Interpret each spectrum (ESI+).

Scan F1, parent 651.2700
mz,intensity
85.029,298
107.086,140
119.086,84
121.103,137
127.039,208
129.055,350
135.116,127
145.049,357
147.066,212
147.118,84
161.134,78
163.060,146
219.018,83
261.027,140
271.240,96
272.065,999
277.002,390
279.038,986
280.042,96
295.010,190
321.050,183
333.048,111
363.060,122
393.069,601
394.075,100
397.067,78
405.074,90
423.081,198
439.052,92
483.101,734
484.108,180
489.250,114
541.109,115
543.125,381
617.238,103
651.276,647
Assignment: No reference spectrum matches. Formula: undetermined. By mass alone: 147.066 C6H11O4+, 135.116 C10H15+, 129.055 C6H9O3+, 127.039 C6H7O3+, 119.086 C9H11+, 85.029 C4H5O2+. Retention time: 4.3 min.

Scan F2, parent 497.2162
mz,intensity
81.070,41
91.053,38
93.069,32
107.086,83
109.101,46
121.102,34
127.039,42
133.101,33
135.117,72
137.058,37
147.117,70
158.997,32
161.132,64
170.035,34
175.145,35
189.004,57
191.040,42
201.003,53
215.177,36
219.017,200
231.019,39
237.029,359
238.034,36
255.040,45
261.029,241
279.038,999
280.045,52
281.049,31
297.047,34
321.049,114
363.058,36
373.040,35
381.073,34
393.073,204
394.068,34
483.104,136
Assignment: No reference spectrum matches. Formula: undetermined. By mass alone: 147.117 C11H15+, 135.117 C10H15+, 107.086 C8H11+. Retention time: 4.5 min.

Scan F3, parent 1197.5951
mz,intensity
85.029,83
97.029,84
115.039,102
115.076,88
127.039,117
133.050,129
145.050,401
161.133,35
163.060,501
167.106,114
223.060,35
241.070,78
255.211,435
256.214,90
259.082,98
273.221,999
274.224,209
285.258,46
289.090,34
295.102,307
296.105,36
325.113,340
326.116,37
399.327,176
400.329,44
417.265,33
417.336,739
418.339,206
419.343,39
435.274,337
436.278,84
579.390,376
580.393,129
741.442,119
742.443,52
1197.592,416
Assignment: Tentatively CC1CCC2(OC1)OC1CC3C4CCC5CC(OC6OC(CO)C(OC7OC(CO)C(O)C(OC8OC(CO)C(O)C(OC9OCC(O)C(O)C9O)C8O)C7OC7OC(CO)C(O)C(O)C7O)C(O)C6O)CCC5(C)C4CCC3(C)C1C2C or a related isomer (C56H92O27, [M+H]+). Likely class: Steroids and steroid derivatives. Estimated probability 0.52. Retention time: 4.2 min.
Annotated peaks: m/z 85.029 C4H5O2+ | m/z 97.029 C5H5O2+ | m/z 115.039 C5H7O3+ | m/z 115.076 C6H11O2+ | m/z 127.039 C6H7O3+ | m/z 133.050 C5H9O4+ | m/z 145.050 C6H9O4+ | m/z 163.060 C6H11O5+ | m/z 167.106 C10H15O2+ | m/z 241.070 C11H13O6+ | m/z 255.211 C19H27+ | m/z 259.082 C11H15O7+ | m/z 273.221 C19H29O+ | m/z 285.258 C21H33+ | m/z 295.102 C11H19O9+ | m/z 325.113 C12H21O10+ | m/z 399.327 C27H43O2+ | m/z 417.336 C27H45O3+ | m/z 435.274 C25H39O6+ | m/z 741.442 C39H65O13+ | m/z 1197.592 C56H93O27+ (precursor)

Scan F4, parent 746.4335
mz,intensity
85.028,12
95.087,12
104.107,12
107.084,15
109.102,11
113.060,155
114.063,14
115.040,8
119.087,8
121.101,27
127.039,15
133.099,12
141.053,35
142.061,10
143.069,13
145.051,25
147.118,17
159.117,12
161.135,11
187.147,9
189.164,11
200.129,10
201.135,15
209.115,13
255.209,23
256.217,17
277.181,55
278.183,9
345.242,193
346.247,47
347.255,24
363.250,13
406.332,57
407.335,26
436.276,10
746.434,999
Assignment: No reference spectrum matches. Formula: undetermined. By mass alone: 159.117 C12H15+, 142.061 C5H8N3O2+, 127.039 C6H7O3+, 121.101 C9H13+, 113.060 C6H9O2+, 109.102 C8H13+, 104.107 C5H14NO+, 85.028 C4H5O2+. Retention time: 4.2 min.

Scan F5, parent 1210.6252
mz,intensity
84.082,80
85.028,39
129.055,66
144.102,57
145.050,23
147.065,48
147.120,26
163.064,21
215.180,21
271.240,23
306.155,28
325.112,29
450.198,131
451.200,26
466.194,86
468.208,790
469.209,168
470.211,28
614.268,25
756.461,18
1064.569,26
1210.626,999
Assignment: Tentative composition C57H96NO26+. Estimated probability 0.54. Retention time: 4.5 min.
Annotated peaks: m/z 84.082 C5H10N+ | m/z 85.028 C4H5O2+ | m/z 129.055 C6H9O3+ | m/z 144.102 C7H14NO2+ | m/z 147.065 C6H11O4+ | m/z 450.198 C19H32NO11+ | m/z 466.194 C19H32NO12+ | m/z 468.208 C19H34NO12+ | m/z 1210.626 C57H96NO26+ (precursor)

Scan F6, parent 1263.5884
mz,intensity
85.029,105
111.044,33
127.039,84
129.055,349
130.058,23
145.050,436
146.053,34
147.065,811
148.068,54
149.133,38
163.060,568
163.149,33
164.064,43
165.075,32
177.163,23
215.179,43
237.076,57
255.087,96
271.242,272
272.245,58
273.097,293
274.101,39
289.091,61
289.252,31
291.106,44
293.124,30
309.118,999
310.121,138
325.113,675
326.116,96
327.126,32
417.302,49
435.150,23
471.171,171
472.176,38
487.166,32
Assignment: Tentatively C=CC(C)(CCC=C(C)CCC=C(C)CCC=C(C)COC1OC(COC2OC(C)C(O)C(O)C2O)C(O)C(O)C1OC1OC(CO)C(O)C(O)C1O)OC1OC(CO)C(OC2OC(CO)C(O)C(O)C2O)C(O)C1OC1OC(CO)C(O)C(O)C1O or a related isomer (C56H94O31, [M+H]+). Likely class: Prenol lipids. Estimated probability 0.51. Retention time: 4.3 min.
Annotated peaks: m/z 85.029 C4H5O2+ | m/z 127.039 C6H7O3+ | m/z 129.055 C6H9O3+ | m/z 145.050 C6H9O4+ | m/z 147.065 C6H11O4+ | m/z 163.060 C6H11O5+ | m/z 215.179 C16H23+ | m/z 237.076 C12H13O5+ | m/z 255.087 C12H15O6+ | m/z 271.242 C20H31+ | m/z 273.097 C12H17O7+ | m/z 289.091 C12H17O8+ | m/z 309.118 C12H21O9+ | m/z 325.113 C12H21O10+ | m/z 417.302 C26H41O4+ | m/z 471.171 C18H31O14+

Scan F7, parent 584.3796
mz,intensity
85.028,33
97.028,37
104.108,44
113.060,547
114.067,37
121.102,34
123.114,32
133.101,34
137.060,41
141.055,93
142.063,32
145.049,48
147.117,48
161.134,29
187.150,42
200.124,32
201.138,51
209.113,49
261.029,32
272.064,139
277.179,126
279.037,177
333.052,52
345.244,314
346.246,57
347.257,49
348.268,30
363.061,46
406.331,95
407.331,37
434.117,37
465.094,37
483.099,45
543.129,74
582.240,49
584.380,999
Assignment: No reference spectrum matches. Formula: undetermined. By mass alone: 147.117 C11H15+, 141.055 C7H9O3+, 133.101 C10H13+, 121.102 C9H13+, 113.060 C6H9O2+, 85.028 C4H5O2+. Retention time: 4.4 min.

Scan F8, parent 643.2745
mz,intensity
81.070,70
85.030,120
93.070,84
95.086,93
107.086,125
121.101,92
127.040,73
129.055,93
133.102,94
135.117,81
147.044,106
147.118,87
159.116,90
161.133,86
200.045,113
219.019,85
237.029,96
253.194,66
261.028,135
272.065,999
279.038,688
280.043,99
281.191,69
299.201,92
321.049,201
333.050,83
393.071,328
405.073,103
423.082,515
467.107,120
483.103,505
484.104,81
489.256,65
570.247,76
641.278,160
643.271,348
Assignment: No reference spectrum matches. Formula: undetermined. By mass alone: 161.133 C12H17+, 147.118 C11H15+, 135.117 C10H15+, 133.102 C10H13+, 129.055 C6H9O3+, 127.040 C6H7O3+, 121.101 C9H13+, 107.086 C8H11+, 95.086 C7H11+, 93.070 C7H9+, 81.070 C6H9+. Retention time: 4.3 min.

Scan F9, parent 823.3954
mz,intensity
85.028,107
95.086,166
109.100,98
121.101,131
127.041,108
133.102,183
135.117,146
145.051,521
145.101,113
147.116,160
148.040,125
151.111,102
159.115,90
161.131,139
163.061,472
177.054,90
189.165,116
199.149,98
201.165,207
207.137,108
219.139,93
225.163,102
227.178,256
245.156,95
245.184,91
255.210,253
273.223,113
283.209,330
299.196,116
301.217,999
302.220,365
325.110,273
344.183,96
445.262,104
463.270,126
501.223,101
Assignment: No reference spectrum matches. Formula: undetermined. By mass alone: 145.051 C7H5N4+, 135.117 C10H15+, 95.086 C7H11+, 85.028 C4H5O2+. Retention time: 4.3 min.

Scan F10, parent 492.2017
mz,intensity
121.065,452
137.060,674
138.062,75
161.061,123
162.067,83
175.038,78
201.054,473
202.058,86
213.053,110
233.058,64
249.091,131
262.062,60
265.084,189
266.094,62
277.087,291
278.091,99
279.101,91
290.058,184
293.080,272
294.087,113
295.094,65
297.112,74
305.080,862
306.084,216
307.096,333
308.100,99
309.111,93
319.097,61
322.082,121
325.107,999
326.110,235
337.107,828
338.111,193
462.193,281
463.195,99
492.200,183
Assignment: [M+H]+ of C28H29NO7; best candidate, uncertain: COc1cc(C2Oc3c(OC)cc(C=CC(=O)NCCc4ccc(O)cc4)cc3C2CO)ccc1O. Likely class: 2-arylbenzofuran flavonoids. Estimated probability 0.52. Retention time: 4.6 min.
Annotated peaks: m/z 121.065 C8H9O+ | m/z 137.060 C8H9O2+ | m/z 161.061 C10H9O2+ | m/z 201.054 C12H9O3+ | m/z 249.091 C17H13O2+ | m/z 277.087 C18H13O3+ | m/z 279.101 C18H15O3+ | m/z 290.058 C18H10O4+• | m/z 293.080 C18H13O4+ | m/z 297.112 C18H17O4+ | m/z 305.080 C19H13O4+ | m/z 309.111 C19H17O4+ | m/z 319.097 C20H15O4+ | m/z 325.107 C19H17O5+ | m/z 337.107 C20H17O5+ | m/z 462.193 C27H28NO6+ loss of CH2O | m/z 492.200 C28H30NO7+ (precursor)
Possible structures for C28H29NO7 [M+H]+ (probability): 0.52 COc1cc(C2Oc3c(OC)cc(C=CC(=O)NCCc4ccc(O)cc4)cc3C2CO)ccc1O | 0.48 other

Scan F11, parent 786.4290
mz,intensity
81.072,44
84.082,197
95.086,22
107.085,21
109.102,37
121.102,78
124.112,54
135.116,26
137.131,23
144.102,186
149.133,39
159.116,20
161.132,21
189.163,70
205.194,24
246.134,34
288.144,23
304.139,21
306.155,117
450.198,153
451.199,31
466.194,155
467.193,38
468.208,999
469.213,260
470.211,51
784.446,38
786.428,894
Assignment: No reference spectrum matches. Formula: undetermined. By mass alone: 124.112 C8H14N+, 121.102 C9H13+. Retention time: 4.3 min.

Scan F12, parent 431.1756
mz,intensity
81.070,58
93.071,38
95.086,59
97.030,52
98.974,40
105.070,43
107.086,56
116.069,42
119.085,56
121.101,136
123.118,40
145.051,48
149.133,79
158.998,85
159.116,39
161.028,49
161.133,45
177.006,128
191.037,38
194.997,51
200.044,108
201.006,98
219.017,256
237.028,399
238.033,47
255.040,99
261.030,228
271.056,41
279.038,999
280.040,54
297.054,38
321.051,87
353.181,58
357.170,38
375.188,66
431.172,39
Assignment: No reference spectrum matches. Formula: undetermined. By mass alone: 149.133 C11H17+, 121.101 C9H13+, 119.085 C9H11+, 107.086 C8H11+, 95.086 C7H11+, 81.070 C6H9+. Retention time: 4.3 min.

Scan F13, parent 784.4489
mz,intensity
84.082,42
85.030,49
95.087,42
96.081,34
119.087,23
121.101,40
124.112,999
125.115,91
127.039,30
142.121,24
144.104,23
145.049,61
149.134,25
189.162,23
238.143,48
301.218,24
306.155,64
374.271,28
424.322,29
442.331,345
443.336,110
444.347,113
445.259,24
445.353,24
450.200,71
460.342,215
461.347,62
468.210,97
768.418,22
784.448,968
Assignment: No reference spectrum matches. Formula: undetermined. Neutral losses: C12H20O10 to 460.342. By mass alone: 124.112 C8H14N+. Retention time: 4.3 min.

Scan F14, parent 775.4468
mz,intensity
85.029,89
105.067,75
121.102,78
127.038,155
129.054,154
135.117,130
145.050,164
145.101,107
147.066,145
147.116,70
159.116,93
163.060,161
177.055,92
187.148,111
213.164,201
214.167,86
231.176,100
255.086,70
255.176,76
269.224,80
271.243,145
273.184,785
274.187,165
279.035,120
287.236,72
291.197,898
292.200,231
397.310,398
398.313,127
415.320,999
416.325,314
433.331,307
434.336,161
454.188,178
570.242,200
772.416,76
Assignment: Tentative composition C39H67O15+. Likely class: Steroids and steroid derivatives. Estimated probability 0.88. Retention time: 4.4 min.
Annotated peaks: m/z 85.029 C4H5O2+ | m/z 121.102 C9H13+ | m/z 129.054 C6H9O3+ | m/z 135.117 C10H15+ | m/z 145.050 C6H9O4+ | m/z 145.101 C11H13+ | m/z 147.066 C6H11O4+ | m/z 159.116 C12H15+ | m/z 163.060 C6H11O5+ | m/z 177.055 C10H9O3+ | m/z 187.148 C14H19+ | m/z 213.164 C16H21+ | m/z 255.086 C12H15O6+ | m/z 271.243 C20H31+ | m/z 279.035 C9H11O10+ | m/z 287.236 C20H31O+ | m/z 291.197 C18H27O3+ | m/z 397.310 C27H41O2+ | m/z 415.320 C27H43O3+ | m/z 433.331 C27H45O4+

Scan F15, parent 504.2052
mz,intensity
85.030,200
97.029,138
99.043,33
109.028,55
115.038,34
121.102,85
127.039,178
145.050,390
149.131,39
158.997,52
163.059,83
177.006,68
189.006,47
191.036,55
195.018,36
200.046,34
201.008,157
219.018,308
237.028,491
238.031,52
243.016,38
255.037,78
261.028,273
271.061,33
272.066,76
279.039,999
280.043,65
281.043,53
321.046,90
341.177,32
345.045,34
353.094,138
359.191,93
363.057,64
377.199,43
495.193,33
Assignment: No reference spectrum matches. Formula: undetermined. By mass alone: 127.039 C6H7O3+, 121.102 C9H13+, 109.028 C6H5O2+, 97.029 C5H5O2+. Retention time: 4.4 min.

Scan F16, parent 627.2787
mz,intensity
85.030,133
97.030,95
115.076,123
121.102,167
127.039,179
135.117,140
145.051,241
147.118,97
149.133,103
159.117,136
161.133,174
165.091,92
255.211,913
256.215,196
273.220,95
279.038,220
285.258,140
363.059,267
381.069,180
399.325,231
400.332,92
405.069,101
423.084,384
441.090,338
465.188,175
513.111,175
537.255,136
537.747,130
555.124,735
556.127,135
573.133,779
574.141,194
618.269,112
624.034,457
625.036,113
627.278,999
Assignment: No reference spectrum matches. Formula: undetermined. By mass alone: 161.133 C12H17+, 159.117 C12H15+, 149.133 C11H17+, 145.051 C7H5N4+, 135.117 C10H15+, 127.039 C6H7O3+, 115.076 C6H11O2+. Retention time: 4.2 min.

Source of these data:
Source given for the study: food metagenome
Instrument: maXis
Preparation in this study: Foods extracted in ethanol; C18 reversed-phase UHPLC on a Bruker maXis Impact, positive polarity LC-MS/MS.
Dose: 10x dilution
Extract: ethanol
Method: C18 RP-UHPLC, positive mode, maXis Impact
Material: food
Study: FOOD Project - Plate 1
MassIVE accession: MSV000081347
